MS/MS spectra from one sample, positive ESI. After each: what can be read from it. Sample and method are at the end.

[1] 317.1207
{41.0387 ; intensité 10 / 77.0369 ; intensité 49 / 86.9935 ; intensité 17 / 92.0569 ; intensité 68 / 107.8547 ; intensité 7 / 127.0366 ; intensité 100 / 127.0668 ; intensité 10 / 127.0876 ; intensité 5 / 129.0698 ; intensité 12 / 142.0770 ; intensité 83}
C12H22NaO8+; most likely C12H22O8 as [M+Na]+. No structure assigned. A better scan would help confirm this. RT = 0.9 min.
Peaks: 41.0387 C3H5+; 127.0366 C4H8NaO3+; 129.0698 C10H9+; 142.0770 C11H10+•

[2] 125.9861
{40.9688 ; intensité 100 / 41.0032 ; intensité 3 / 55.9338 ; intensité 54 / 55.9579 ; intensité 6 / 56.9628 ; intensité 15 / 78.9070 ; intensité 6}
Likely inorganic or metal-containing ion. RT = 1.0 min

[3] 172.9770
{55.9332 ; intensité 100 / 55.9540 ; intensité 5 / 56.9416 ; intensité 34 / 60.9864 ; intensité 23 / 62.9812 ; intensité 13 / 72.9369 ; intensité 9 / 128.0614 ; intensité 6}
Likely inorganic or metal-containing ion. RT = 1.0 min

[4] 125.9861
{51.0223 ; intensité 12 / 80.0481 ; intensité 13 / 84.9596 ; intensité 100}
Likely inorganic or metal-containing ion. A better scan would help confirm this. RT = 1.0 min

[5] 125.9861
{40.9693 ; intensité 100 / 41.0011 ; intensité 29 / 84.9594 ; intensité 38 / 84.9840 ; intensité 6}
Likely inorganic or metal-containing ion. A better scan would help confirm this. RT = 1.0 min

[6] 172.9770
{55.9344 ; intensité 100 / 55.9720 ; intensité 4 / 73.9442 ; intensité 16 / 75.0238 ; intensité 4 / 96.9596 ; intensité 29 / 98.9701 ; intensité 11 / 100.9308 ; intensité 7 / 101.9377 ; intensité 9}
Likely inorganic or metal-containing ion. RT = 1.0 min

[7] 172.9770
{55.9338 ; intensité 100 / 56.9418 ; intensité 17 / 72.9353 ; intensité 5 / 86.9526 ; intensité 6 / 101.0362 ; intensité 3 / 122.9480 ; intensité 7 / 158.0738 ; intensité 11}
Likely inorganic or metal-containing ion. RT = 1.0 min

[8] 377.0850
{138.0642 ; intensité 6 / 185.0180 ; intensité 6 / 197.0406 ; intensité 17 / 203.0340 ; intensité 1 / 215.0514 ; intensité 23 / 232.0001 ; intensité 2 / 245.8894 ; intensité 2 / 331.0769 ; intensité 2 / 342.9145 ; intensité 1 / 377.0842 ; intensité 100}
Tentatively Chlorogenic Acid, O=C(C=Cc1ccc(O)c(O)c1)OC1CC(O)(C(=O)O)CC(O)C1O or a related isomer (C16H18O9, [M+Na]+). RT = 1.0 min.
Peaks: 197.0406 C7H10NaO5+; 203.0340 C11H7O4+; 215.0514 C7H12NaO6+; 331.0769 C15H16NaO7+; 377.0842 C16H18NaO9+ precursor
Structure candidates for C16H18O9 [M+Na]+, most likely first: Chlorogenic Acid, O=C(C=Cc1ccc(O)c(O)c1)OC1CC(O)(C(=O)O)CC(O)C1O 0.13; 1-Caffeoylquinic acid, O=C(C=Cc1ccc(O)c(O)c1)OC1(C(=O)O)CC(O)C(O)C(O)C1 0.07; O=C(C=Cc1ccc(O)c(O)c1)OC1CC(O)CC(O)(C(=O)O)C1O 0.05; O=C(C=Cc1ccc(O)c(O)c1)OC1(O)CC(O)C(O)C(C(=O)O)C1 0.04; Cryptochlorogenic acid, O=C(C=Cc1ccc(O)c(O)c1)OC1C(O)CC(O)(C(=O)O)CC1O 0.03; not listed 0.68

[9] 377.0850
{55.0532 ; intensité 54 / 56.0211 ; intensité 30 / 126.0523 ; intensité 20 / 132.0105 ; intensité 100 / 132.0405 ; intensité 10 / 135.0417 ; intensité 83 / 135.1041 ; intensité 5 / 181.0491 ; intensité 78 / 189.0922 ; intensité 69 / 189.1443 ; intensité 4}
Ion formula C16H18NaO9+; adduct and structure open. A better scan would help confirm this. RT = 1.0 min.
Peaks: 55.0532 C4H7+; 135.0417 C6H8NaO2+; 181.0491 C9H9O4+

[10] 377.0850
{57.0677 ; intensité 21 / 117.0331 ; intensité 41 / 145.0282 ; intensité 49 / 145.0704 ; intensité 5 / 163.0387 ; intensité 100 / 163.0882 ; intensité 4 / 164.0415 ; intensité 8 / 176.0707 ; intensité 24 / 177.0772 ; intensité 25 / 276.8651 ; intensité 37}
Tentatively Chlorogenic Acid, O=C(C=Cc1ccc(O)c(O)c1)OC1CC(O)(C(=O)O)CC(O)C1O or a related isomer (C16H18O9, [M+Na]+). A better scan would help confirm this. RT = 1.0 min.
Peaks: 117.0331 C8H5O+; 145.0282 C9H5O2+; 163.0387 C9H7O3+
Structure candidates for C16H18O9 [M+Na]+, most likely first: Chlorogenic Acid, O=C(C=Cc1ccc(O)c(O)c1)OC1CC(O)(C(=O)O)CC(O)C1O 0.09; O=C(C=Cc1ccc(O)c(O)c1)OC1CC(O)C(C(=O)O)C(O)C1O 0.05; O=C(C=Cc1ccc(O)c(O)c1)OC1CC(O)C(O)C(C(=O)O)C1O 0.04; O=C(C=Cc1ccc(O)c(O)c1)OC1CC(O)C(O)CC1(O)C(=O)O 0.03; O=C(C=Cc1ccc(O)c(O)c1)OC1CC(C(=O)O)CC(O)C1(O)O 0.03; not listed 0.76

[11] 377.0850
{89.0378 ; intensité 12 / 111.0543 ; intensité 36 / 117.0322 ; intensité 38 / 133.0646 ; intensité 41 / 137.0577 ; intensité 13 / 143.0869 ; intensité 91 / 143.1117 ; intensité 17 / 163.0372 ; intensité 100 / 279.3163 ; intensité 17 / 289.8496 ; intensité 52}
Ion formula C16H18NaO9+; adduct and structure open. A better scan would help confirm this. RT = 1.1 min

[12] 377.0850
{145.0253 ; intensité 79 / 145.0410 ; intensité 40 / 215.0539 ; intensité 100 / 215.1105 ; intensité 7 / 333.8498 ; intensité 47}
Tentatively Chlorogenic Acid, O=C(C=Cc1ccc(O)c(O)c1)OC1CC(O)(C(=O)O)CC(O)C1O or a related isomer (C16H18O9, [M+Na]+). RT = 1.1 min.
Peaks: 145.0253 C7H6NaO2+; 215.0539 C9H11O6+
Structure candidates for C16H18O9 [M+Na]+, most likely first: Chlorogenic Acid, O=C(C=Cc1ccc(O)c(O)c1)OC1CC(O)(C(=O)O)CC(O)C1O 0.27; not listed 0.73

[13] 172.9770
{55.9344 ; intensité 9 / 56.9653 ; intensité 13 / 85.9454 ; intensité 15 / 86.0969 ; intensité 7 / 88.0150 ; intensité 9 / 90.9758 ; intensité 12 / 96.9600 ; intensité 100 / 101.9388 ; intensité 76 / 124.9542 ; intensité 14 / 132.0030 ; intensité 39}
Likely inorganic or metal-containing ion. RT = 1.1 min

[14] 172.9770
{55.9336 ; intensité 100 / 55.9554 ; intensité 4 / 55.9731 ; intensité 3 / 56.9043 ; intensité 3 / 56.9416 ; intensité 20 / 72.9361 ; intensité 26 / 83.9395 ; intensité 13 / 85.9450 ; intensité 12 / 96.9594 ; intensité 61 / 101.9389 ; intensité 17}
Likely inorganic or metal-containing ion. RT = 1.1 min

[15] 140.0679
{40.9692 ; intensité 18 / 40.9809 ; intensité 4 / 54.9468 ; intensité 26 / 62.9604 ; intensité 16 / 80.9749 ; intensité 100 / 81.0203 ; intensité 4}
Likely inorganic or metal-containing ion. A better scan would help confirm this. RT = 1.2 min

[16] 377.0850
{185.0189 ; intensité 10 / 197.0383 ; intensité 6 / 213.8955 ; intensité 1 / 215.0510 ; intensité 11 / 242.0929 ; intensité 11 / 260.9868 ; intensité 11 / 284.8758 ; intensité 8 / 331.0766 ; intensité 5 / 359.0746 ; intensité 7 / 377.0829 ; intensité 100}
Tentatively Chlorogenic Acid, O=C(C=Cc1ccc(O)c(O)c1)OC1CC(O)(C(=O)O)CC(O)C1O or a related isomer (C16H18O9, [M+Na]+). RT = 1.2 min.
Peaks: 215.0510 C7H12NaO6+; 242.0929 C15H14O3+•; 331.0766 C15H16NaO7+; 359.0746 C16H16NaO8+; 377.0829 C16H18NaO9+ precursor
Structure candidates for C16H18O9 [M+Na]+, most likely first: Chlorogenic Acid, O=C(C=Cc1ccc(O)c(O)c1)OC1CC(O)(C(=O)O)CC(O)C1O 0.13; O=COC1(O)CC(O)C(OC(=O)C=Cc2ccc(O)c(O)c2)C(O)C1 0.04; Cryptochlorogenic acid, O=C(C=Cc1ccc(O)c(O)c1)OC1C(O)CC(O)(C(=O)O)CC1O 0.03; O=COC1(O)CC(O)C(O)C(OC(=O)C=Cc2ccc(O)c(O)c2)C1 0.03; not listed 0.77

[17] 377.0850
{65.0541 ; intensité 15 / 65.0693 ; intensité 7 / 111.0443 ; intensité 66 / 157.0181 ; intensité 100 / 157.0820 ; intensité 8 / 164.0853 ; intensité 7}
Tentative composition C16H18NaO9+. A better scan would help confirm this. Much of the strong signal is not assigned to this ion. RT = 1.2 min

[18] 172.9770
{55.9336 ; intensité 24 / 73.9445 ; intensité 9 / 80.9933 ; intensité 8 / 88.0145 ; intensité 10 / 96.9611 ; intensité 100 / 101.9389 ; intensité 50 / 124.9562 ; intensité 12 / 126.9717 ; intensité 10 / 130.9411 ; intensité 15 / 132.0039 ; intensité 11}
Likely inorganic or metal-containing ion. RT = 1.2 min

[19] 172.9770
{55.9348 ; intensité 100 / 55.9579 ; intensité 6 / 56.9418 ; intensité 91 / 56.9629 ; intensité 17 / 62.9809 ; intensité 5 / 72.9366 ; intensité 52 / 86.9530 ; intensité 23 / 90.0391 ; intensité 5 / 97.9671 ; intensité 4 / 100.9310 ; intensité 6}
Likely inorganic or metal-containing ion. RT = 1.2 min

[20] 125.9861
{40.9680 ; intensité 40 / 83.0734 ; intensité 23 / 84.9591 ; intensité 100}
Likely inorganic or metal-containing ion. RT = 1.2 min

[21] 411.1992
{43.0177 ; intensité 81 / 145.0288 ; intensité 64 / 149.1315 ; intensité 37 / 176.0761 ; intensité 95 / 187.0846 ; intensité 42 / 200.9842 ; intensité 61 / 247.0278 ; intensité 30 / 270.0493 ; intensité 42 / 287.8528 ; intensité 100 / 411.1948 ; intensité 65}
Ion formula C19H32NaO8+; adduct and structure open. This ion alone may not settle the call. Much of the strong signal is not assigned to this ion. RT = 1.3 min

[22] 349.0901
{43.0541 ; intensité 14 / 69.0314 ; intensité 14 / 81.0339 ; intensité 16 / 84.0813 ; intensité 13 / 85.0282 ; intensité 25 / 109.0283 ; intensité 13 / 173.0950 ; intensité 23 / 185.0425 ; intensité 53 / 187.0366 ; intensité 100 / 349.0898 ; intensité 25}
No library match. Formula candidates: C11H18N4O7P+, score 0.15. Precursor loses C6H10O5 to 187.0366. Fragments with one fitting formula: 85.0282 C4H5O2+, 84.0813 C5H10N+, 81.0339 C5H5O+, 43.0541 C3H7+. RT = 1.4 min

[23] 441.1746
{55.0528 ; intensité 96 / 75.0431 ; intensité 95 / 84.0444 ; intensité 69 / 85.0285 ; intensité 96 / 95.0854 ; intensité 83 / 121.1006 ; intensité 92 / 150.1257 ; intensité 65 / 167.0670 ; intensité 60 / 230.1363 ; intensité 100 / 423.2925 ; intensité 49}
Ion formula C19H30NaO10+; adduct and structure open. A better scan would help confirm this. RT = 1.5 min

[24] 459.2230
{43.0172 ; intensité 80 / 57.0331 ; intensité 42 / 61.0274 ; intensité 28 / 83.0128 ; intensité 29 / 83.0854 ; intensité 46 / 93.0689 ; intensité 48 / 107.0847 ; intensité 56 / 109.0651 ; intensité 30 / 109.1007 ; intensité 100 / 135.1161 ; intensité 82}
Tentative composition C22H35O10+. RT = 1.6 min.
Peaks: 43.0172 C2H3O+; 57.0331 C3H5O+; 61.0274 C2H5O2+; 83.0128 C4H3O2+; 83.0854 C6H11+; 93.0689 C7H9+; 107.0847 C8H11+; 109.0651 C7H9O+; 109.1007 C8H13+; 135.1161 C10H15+

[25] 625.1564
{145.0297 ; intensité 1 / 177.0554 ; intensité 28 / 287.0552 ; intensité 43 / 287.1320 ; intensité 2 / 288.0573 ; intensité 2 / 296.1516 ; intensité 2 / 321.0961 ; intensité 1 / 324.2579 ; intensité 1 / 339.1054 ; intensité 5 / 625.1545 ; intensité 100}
Tentatively COc1cc(C=CC(=O)OCC2OC(Oc3cc(O)c4c(=O)cc(-c5ccc(O)c(O)c5)oc4c3)C(O)C(O)C2O)ccc1O or a related isomer (C31H28O14, [M+H]+). Likely class: Flavonoids. RT = 1.6 min.
Peaks: 177.0554 C10H9O3+; 287.0552 C15H11O6+; 339.1054 C16H19O8+; 625.1545 C31H29O14+ precursor
Structure candidates for C31H28O14 [M+H]+, most likely first: COc1cc(C=CC(=O)OCC2OC(Oc3cc(O)c4c(=O)cc(-c5ccc(O)c(O)c5)oc4c3)C(O)C(O)C2O)ccc1O 0.11; not listed 0.89

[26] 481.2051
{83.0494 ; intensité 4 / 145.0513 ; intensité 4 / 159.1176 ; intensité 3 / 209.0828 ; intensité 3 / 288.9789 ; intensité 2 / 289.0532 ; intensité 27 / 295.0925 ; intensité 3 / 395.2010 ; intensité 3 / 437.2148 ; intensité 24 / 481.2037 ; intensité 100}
C22H34NaO10+; most likely C22H34O10 as [M+Na]+. No structure assigned. RT = 1.6 min.
Peaks: 83.0494 C5H7O+; 159.1176 C12H15+; 395.2010 C19H32NaO7+; 437.2148 C21H34NaO8+; 481.2037 C22H34NaO10+ precursor
Structure candidates for C22H34O10 [M+Na]+, most likely first: CC1=CC(=O)CC(C)(C)C1CCC(C)OC1OC(COC(=O)CC(=O)O)C(O)C(O)C1O 0.12; not listed 0.88

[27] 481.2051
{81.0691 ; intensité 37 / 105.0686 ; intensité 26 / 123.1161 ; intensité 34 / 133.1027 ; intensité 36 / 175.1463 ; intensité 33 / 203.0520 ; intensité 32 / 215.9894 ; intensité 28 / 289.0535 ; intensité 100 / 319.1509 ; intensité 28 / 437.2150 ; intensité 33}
C22H34NaO10+; most likely C22H34O10 as [M+Na]+. No structure assigned. A better scan would help confirm this. RT = 1.6 min.
Peaks: 81.0691 C6H9+; 105.0686 C8H9+; 123.1161 C9H15+; 203.0520 C6H12NaO6+; 215.9894 C7H4O8+•; 319.1509 C16H24NaO5+; 437.2150 C21H34NaO8+
Structure candidates for C22H34O10 [M+Na]+, most likely first: CC1=CC(=O)CC(C)(C)C1CCC(C)OC1OC(COC(=O)CC(=O)O)C(O)C(O)C1O 0.12; not listed 0.88

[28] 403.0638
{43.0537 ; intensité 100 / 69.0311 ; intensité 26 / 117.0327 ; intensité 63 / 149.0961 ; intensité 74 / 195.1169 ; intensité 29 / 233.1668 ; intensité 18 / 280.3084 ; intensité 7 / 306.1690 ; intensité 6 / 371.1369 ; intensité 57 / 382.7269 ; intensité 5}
C17H16NaO10+; most likely C17H16O10 as [M+Na]+. No structure assigned. A better scan would help confirm this. RT = 1.6 min.
Peaks: 43.0537 C3H7+; 69.0311 C2H6NaO+; 117.0327 C8H5O+; 149.0961 C10H13O+

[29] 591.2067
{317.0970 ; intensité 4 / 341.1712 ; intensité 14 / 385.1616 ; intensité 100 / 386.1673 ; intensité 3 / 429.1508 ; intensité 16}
Tentative composition C27H36NaO13+. This ion alone may not settle the call. RT = 1.6 min.
Peaks: 341.1712 C19H26NaO4+; 429.1508 C21H26NaO8+

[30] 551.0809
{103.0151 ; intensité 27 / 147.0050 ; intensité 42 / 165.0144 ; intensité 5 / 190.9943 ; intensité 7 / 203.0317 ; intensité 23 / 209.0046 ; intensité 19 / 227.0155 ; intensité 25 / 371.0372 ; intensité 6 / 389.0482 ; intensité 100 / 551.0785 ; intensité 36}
Tentatively O=C(C=Cc1ccc(O)c(O)c1)OC1C=C(C(=O)O)OC(C(=O)O)C1OC(=O)C=Cc1ccc(O)c(O)c1 or a related isomer (C25H20O13, [M+Na]+). RT = 1.6 min.
Peaks: 103.0151 C5H4NaO+; 147.0050 C6H4NaO3+; 165.0144 C6H6NaO4+; 190.9943 C7H4NaO5+; 203.0317 C9H8NaO4+; 209.0046 C7H6NaO6+; 227.0155 C7H8NaO7+; 551.0785 C25H20NaO13+ precursor
Structure candidates for C25H20O13 [M+Na]+, most likely first: O=C(C=Cc1ccc(O)c(O)c1)OC1C=C(C(=O)O)OC(C(=O)O)C1OC(=O)C=Cc1ccc(O)c(O)c1 0.33; not listed 0.67

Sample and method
Organism: Thapsia garganica
Preparation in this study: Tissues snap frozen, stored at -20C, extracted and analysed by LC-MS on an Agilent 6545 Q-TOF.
Data set: Thapsia Chemical Defense
Tags: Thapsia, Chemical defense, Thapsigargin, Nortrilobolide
